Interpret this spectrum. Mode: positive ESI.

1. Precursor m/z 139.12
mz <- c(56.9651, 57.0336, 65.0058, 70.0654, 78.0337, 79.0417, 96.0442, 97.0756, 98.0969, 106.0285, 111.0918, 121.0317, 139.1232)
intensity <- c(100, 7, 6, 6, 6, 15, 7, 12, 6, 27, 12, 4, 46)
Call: Formula: undetermined. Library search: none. Retention 521 s.

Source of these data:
Organism or sample type: Homo sapiens
Acquired on: Q Exactive
Preparation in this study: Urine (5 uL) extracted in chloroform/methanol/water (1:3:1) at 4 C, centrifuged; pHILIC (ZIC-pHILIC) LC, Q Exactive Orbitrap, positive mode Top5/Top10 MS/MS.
Sample metadata: method: pHILIC, Q Exactive, positive mode MS/MS; smoking: ExSmoker; extract: chloroform/methanol/water (1:3:1); material: urine; clinical group: resistant hypertension patients
Data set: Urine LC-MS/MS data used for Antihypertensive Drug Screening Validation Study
